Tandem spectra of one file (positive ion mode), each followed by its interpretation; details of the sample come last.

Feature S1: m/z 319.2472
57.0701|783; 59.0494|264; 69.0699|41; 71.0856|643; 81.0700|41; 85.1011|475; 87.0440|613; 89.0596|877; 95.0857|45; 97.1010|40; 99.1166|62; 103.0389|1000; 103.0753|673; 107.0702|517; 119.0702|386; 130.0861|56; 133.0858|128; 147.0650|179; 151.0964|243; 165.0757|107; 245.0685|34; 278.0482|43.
Tentative composition C17H35O5+. This ion alone may not settle the call. (p = 0.88). RT 418 s.
Peak formulas, by exact mass: 165.0757 C6H13O5+ | 151.0964 C6H15O4+ | 147.0650 C6H11O4+ | 119.0702 C5H11O3+ | 107.0702 C4H11O3+ | 103.0753 C5H11O2+ | 103.0389 C4H7O3+ | 99.1166 C7H15+ | 95.0857 C7H11+ | 87.0440 C4H7O2+ | 85.1011 C6H13+ | 81.0700 C6H9+ | 71.0856 C5H11+ | 69.0699 C5H9+ | 59.0494 C3H7O+ | 57.0701 C4H9+

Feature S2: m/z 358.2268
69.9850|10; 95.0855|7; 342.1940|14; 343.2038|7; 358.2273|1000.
Tentative composition C24H28N3+. A better scan would help confirm this. RT 540 s.

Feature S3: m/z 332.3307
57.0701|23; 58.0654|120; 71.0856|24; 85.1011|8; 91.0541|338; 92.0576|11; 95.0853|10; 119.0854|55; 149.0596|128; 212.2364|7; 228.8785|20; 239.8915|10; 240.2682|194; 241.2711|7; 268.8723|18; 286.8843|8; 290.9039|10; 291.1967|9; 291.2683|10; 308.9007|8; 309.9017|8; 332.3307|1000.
Benzyl-dimethyl-tetradecylammonium, CCCCCCCCCCCCCC[N+](C)(C)Cc1ccccc1 or a close isomer (C23H42N, [M]+). Likely class: Benzene and substituted derivatives. A better scan would help confirm this. (p = 0.90). RT 541 s.
Peak formulas, by exact mass: 332.3307 precursor | 240.2682 C16H34N+ (loss of C7H8) | 119.0854 C9H11+ | 91.0541 C7H7+ | 71.0856 C5H11+ | 58.0654 C3H8N+ | 57.0701 C4H9+
Candidates for C23H42N [M]+, with the chance of each: 0.90 Benzyl-dimethyl-tetradecylammonium, CCCCCCCCCCCCCC[N+](C)(C)Cc1ccccc1 | 0.10 not listed

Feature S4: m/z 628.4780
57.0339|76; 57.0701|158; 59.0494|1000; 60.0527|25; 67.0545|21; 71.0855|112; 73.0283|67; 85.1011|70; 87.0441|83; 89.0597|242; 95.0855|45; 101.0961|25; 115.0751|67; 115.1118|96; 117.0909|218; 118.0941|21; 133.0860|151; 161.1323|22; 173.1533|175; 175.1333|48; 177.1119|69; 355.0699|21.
Tentative composition C35H66NO8+. A better scan would help confirm this. (p = 0.76). RT 585 s.
Peak formulas, by exact mass: 175.1333 C9H19O3+ | 173.1533 C10H21O2+ | 117.0909 C6H13O2+ | 115.1118 C7H15O+ | 115.0751 C6H11O2+ | 95.0855 C7H11+ | 87.0441 C4H7O2+ | 85.1011 C6H13+ | 73.0283 C3H5O2+ | 71.0855 C5H11+ | 59.0494 C3H7O+ | 57.0701 C4H9+ | 57.0339 C3H5O+

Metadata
Source given for the study: built environment
Mass spectrometer: Q Exactive
Surface location: Floor 4 floor under water fountain
Material: linoleum surface swab
Extract: 50% ethanol
Method: C18 positive ESI Q Exactive Plus
Setting: teaching building
Dataset: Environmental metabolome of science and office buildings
